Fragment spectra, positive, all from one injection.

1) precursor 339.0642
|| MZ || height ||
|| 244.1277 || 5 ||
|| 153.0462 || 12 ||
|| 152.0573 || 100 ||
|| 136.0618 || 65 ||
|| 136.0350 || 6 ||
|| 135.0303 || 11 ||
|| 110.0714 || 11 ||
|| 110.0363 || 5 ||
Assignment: Fragments with one fitting formula: 136.0618 C5H6N5+, 135.0303 C5H3N4O+, 110.0714 C5H8N3+. No confident formula. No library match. Elutes at 84 s.

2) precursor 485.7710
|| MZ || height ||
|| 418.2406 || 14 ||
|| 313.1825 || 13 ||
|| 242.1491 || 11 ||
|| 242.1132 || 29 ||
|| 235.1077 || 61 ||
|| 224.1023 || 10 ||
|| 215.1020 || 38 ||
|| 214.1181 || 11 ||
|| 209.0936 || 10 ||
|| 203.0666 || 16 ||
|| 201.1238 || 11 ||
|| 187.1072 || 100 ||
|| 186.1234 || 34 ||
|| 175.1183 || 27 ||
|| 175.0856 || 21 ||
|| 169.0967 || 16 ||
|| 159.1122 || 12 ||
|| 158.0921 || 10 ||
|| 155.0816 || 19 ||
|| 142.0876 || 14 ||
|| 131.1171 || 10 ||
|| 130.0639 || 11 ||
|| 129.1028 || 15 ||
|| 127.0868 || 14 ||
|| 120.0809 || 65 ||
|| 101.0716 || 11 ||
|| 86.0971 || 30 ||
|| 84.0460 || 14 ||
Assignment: Fragments with one fitting formula: 158.0921 C6H12N3O2+, 155.0816 C7H11N2O2+, 129.1028 C6H13N2O+, 127.0868 C6H11N2O+, 120.0809 C8H10N+, 101.0716 C4H9N2O+, 86.0971 C5H12N+. No confident formula. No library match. Elutes at 219 s.

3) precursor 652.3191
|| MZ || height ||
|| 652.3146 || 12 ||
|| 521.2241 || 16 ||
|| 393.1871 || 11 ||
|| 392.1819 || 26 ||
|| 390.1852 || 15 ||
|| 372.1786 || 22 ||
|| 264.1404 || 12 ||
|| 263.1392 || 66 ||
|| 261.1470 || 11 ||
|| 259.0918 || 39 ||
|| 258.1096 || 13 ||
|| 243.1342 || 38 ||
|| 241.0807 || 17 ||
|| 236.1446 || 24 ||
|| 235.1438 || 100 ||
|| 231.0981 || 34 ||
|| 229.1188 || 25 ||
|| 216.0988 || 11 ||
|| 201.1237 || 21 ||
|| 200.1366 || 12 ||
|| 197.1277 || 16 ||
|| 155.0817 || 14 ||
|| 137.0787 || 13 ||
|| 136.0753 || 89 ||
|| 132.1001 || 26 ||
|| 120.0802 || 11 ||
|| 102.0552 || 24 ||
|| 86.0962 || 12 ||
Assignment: Likely formula C30H45N5O11 ([M+H]+, ion C30H46N5O11+). Estimated probability 0.96. Elutes at 235 s.
Ranked candidates for C30H45N5O11 [M+H]+: CC(C)CC(NC(=O)C(CCC(=O)O)NC(=O)C(CCC(=O)O)NC(=O)C(NC(=O)C(N)Cc1ccc(O)cc1)C(C)C)C(=O)O (in silico), p=0.11; CCC(C)C(NC(=O)C(CCC(=O)O)NC(=O)C(CCC(=O)O)NC(=O)C(NC(=O)C(N)Cc1ccc(O)cc1)C(C)C)C(=O)O (in silico), p=0.04; not listed, p=0.85
Peak assignments: 652.3146: precursor; 521.2241: C24H33N4O9+; 392.1819: C19H26N3O6+; 263.1392: C14H19N2O3+; 261.1470: C14H19N3O2+•; 258.1096: C10H16N3O5+; 243.1342: C11H19N2O4+; 235.1438: C13H19N2O2+; 231.0981: C9H15N2O5+; 229.1188: C10H17N2O4+; 216.0988: C8H14N3O4+; 201.1237: C9H17N2O3+; 197.1277: C8H15N5O+•; 155.0817: C7H11N2O2+; 136.0753: C8H10NO+; 120.0802: C8H10N+; 102.0552: C4H8NO2+; 86.0962: C5H12N+

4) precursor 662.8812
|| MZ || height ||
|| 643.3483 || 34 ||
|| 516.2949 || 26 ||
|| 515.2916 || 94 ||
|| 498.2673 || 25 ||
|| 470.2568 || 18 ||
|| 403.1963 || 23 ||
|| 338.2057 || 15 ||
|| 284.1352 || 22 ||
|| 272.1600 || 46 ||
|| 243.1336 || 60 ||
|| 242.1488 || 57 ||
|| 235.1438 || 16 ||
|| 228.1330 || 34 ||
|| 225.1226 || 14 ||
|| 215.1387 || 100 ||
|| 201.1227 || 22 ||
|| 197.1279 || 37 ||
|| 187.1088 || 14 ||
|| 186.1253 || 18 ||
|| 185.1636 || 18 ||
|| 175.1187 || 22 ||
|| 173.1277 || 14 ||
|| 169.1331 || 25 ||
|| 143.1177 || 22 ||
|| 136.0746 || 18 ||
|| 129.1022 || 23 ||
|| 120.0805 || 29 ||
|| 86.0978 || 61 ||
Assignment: Fragments with one fitting formula: 120.0805 C8H10N+. No confident formula. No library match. Elutes at 253 s.

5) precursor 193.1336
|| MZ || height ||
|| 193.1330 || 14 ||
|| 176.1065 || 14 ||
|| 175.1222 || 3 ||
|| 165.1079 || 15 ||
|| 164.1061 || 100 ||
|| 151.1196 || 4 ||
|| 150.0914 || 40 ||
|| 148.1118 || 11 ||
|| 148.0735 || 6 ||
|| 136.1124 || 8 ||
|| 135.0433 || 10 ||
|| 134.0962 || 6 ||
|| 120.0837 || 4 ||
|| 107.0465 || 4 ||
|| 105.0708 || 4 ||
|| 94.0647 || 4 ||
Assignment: Tentative composition C11H17N2O+. This spectrum alone may not be enough to confirm it. Elutes at 249 s.

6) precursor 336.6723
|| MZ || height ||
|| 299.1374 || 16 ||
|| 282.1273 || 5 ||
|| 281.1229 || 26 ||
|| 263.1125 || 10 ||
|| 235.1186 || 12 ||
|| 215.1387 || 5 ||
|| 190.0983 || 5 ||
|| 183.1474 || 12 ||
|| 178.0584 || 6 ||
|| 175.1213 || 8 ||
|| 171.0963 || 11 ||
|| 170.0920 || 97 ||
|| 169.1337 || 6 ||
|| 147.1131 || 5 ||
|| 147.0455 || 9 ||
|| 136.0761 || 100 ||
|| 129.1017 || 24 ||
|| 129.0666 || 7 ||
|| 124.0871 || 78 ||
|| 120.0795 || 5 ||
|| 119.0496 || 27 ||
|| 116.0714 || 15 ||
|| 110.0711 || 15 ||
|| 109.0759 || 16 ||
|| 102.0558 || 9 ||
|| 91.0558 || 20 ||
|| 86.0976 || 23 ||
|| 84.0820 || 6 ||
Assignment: Fragments with one fitting formula: 136.0761 C8H10NO+, 124.0871 C6H10N3+, 116.0714 C5H10NO2+, 110.0711 C5H8N3+, 109.0759 C6H9N2+, 102.0558 C4H8NO2+. No confident formula. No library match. Elutes at 207 s.

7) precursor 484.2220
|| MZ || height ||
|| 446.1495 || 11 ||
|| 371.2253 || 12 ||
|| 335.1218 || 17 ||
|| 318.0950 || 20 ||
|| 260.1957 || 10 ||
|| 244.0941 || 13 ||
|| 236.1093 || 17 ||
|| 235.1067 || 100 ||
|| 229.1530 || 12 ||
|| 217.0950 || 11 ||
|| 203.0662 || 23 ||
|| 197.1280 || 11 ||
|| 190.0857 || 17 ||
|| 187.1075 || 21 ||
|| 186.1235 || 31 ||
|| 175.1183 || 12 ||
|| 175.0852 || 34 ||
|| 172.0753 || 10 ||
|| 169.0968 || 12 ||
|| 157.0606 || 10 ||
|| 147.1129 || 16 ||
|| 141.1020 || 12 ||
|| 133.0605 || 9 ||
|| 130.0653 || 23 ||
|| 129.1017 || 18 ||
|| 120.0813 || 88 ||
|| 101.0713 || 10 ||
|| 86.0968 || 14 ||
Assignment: Fragments with one fitting formula: 157.0606 C6H9N2O3+, 147.1129 C6H15N2O2+, 130.0653 C9H8N+, 120.0813 C8H10N+, 101.0713 C4H9N2O+, 86.0968 C5H12N+. No confident formula. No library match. Elutes at 218 s.

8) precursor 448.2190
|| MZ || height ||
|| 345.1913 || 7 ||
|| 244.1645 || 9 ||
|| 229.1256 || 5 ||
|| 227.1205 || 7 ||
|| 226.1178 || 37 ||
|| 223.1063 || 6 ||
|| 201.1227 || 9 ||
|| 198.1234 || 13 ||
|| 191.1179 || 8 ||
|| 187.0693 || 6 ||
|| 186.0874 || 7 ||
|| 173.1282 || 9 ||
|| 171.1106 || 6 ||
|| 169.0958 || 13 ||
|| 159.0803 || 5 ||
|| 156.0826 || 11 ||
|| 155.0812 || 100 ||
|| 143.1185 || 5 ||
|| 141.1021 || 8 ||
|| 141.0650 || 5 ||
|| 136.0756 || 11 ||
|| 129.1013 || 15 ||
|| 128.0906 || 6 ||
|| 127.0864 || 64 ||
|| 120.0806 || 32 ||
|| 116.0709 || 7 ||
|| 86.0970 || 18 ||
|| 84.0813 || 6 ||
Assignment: Likely formula C21H29N5O6 ([M+H]+, ion C21H30N5O6+). Estimated probability 0.83. Elutes at 217 s.
Ranked candidates for C21H29N5O6 [M+H]+: CC(NC(=O)C1CCCN1C(=O)CN)C(=O)NC(Cc1ccccc1)C(=O)NCC(=O)O (in silico), p=0.17; not listed, p=0.83
Peak assignments: 345.1913: C18H25N4O3+; 198.1234: C9H16N3O2+; 191.1179: C11H15N2O+; 186.0874: C7H12N3O3+; 173.1282: C8H17N2O2+; 169.0958: C6H11N5O+•; 159.0803: C11H11O+; 155.0812: C7H11N2O2+; 143.1185: C7H15N2O+; 141.1021: C7H13N2O+; 136.0756: C8H10NO+; 127.0864: C6H11N2O+; 120.0806: C8H10N+; 116.0709: C5H10NO2+; 86.0970: C5H12N+; 84.0813: C5H10N+

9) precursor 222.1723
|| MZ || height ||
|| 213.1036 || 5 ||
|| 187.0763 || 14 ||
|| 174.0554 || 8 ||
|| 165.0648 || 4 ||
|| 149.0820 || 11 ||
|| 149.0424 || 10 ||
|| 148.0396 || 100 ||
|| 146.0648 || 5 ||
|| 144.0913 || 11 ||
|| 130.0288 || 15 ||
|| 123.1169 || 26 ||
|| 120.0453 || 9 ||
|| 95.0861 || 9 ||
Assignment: No confident formula. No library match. Elutes at 224 s.

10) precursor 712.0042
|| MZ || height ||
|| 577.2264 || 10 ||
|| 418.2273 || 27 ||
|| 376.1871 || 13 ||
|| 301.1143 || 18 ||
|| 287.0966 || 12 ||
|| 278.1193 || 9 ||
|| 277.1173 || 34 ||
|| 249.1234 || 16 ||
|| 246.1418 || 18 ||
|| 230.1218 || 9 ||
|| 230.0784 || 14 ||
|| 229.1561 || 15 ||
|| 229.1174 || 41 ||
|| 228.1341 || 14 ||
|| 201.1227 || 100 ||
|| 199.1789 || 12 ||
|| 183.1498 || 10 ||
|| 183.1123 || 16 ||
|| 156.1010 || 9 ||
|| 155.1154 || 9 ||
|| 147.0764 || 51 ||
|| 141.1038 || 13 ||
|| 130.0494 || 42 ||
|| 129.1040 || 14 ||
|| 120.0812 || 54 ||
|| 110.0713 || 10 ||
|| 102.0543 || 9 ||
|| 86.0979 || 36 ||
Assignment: Fragments with one fitting formula: 147.0764 C5H11N2O3+, 130.0494 C5H8NO3+, 120.0812 C8H10N+, 110.0713 C5H8N3+, 102.0543 C4H8NO2+. No confident formula. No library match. Elutes at 261 s.

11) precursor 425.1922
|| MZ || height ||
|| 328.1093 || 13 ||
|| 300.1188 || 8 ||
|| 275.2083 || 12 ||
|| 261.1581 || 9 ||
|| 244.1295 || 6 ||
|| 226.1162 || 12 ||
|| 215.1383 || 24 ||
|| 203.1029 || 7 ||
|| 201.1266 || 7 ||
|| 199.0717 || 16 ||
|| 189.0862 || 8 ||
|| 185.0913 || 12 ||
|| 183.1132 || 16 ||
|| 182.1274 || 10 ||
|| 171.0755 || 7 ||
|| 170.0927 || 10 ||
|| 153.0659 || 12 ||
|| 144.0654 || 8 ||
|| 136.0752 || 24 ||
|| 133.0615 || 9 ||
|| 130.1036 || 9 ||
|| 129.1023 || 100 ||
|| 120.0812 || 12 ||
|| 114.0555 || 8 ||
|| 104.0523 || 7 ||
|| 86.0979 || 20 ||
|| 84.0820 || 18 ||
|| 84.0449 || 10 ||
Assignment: Fragments with one fitting formula: 170.0927 C7H12N3O2+, 144.0654 C6H10NO3+, 129.1023 C6H13N2O+, 120.0812 C8H10N+, 114.0555 C5H8NO2+, 84.0449 C4H6NO+. Ranked ion formulas (unconfirmed): C19H26N6NaO4+ (81% of fragment height). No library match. Elutes at 197 s.

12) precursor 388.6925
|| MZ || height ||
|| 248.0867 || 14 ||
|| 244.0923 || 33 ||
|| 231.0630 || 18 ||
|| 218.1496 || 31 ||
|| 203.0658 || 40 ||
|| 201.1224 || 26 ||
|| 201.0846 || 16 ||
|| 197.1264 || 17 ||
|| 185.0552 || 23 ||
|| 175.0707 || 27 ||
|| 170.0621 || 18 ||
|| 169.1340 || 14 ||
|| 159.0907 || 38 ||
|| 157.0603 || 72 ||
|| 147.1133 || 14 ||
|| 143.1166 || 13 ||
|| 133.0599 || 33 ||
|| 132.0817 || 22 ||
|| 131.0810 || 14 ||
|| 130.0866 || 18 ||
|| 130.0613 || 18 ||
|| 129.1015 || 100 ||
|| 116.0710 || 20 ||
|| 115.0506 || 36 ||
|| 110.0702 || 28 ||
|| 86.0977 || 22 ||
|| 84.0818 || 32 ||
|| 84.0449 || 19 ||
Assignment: Fragments with one fitting formula: 169.1340 C9H17N2O+, 157.0603 C6H9N2O3+, 147.1133 C6H15N2O2+, 132.0817 C9H10N+, 131.0810 C5H11N2O2+, 130.0866 C6H12NO2+, 116.0710 C5H10NO2+, 115.0506 C4H7N2O2+, 84.0449 C4H6NO+. No confident formula. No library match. Elutes at 196 s.

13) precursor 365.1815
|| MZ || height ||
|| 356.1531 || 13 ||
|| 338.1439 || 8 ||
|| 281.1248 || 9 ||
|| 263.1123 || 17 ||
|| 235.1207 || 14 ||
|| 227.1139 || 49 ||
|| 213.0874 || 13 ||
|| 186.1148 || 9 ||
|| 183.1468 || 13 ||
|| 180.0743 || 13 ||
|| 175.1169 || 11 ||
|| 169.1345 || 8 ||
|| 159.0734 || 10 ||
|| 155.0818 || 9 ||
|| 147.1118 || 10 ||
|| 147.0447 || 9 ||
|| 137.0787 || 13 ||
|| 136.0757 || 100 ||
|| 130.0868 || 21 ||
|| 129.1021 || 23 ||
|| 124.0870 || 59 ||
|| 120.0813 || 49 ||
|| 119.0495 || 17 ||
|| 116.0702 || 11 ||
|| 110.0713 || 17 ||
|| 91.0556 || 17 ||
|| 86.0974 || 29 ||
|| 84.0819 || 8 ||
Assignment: Likely formula C17H24N4O5 ([M+H]+, ion C17H25N4O5+). This scan alone may not settle the call. Estimated probability 0.79. Elutes at 209 s.
Ranked candidates for C17H24N4O5 [M+H]+: Ala-Gln-Phe, CC(N)C(=O)NC(CCC(N)=O)C(=O)NC(Cc1ccccc1)C(=O)O, p=0.35; not listed, p=0.65
Peak assignments: 281.1248: C12H17N4O4+ (loss of C5H8O); 235.1207: C13H17NO3+•; 227.1139: C9H15N4O3+; 213.0874: C9H13N2O4+; 169.1345: C9H17N2O+; 155.0818: C7H11N2O2+; 147.0447: C9H7O2+; 136.0757: C8H10NO+; 130.0868: C6H12NO2+; 129.1021: C6H13N2O+; 124.0870: C6H10N3+; 120.0813: C8H10N+; 119.0495: C8H7O+; 116.0702: C5H10NO2+; 110.0713: C5H8N3+; 86.0974: C5H12N+

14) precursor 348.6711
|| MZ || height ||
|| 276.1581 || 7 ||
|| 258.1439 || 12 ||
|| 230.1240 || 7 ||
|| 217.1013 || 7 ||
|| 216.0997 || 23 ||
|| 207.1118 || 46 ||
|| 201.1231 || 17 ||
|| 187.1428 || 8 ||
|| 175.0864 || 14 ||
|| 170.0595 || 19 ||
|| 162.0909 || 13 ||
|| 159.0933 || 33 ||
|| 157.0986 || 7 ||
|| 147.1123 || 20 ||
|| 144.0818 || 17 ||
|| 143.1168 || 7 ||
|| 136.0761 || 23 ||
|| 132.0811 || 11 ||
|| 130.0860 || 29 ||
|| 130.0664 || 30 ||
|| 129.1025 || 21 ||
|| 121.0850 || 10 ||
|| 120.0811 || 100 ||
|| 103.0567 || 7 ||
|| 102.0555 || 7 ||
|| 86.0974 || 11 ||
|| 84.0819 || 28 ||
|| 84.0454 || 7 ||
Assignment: Fragments with one fitting formula: 147.1123 C6H15N2O2+, 136.0761 C8H10NO+, 132.0811 C9H10N+, 129.1025 C6H13N2O+, 120.0811 C8H10N+, 102.0555 C4H8NO2+. No confident formula. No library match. Elutes at 235 s.

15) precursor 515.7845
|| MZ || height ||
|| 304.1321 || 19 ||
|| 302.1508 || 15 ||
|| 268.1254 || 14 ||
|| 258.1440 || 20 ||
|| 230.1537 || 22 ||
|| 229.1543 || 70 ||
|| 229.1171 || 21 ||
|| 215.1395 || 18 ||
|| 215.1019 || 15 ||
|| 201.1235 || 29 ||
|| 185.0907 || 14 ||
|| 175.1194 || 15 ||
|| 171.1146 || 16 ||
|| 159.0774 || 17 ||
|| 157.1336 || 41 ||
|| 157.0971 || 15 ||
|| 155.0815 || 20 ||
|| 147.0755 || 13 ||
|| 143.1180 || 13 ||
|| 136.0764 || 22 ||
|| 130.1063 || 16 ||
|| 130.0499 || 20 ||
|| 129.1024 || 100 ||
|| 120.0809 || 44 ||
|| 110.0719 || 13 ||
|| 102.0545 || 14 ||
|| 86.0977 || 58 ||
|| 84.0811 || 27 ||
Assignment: Fragments with one fitting formula: 157.1336 C8H17N2O+, 155.0815 C7H11N2O2+, 143.1180 C7H15N2O+, 136.0764 C8H10NO+, 130.0499 C5H8NO3+, 129.1024 C6H13N2O+, 120.0809 C8H10N+, 102.0545 C4H8NO2+, 84.0811 C5H10N+. No confident formula. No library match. Elutes at 230 s.

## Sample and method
Source: Kyphosus hawaiiensis
Acquired on: maXis
Preparation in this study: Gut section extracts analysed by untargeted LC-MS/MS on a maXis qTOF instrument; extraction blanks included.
Study design: Untargeted metabolomics of gut sections from Kyphosus fish fed monodiets of seaweeds (Sargassum, Gracilaria or a mixture) in captivity, compared with wild-caught fish. The design compares diets and gut sections.
Material: pyloric caeca
Treatment: Gracilaria diet
Setting: farmed
Dataset: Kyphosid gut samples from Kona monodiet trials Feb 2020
Keywords: fish, seaweed, digestion, metabolomics
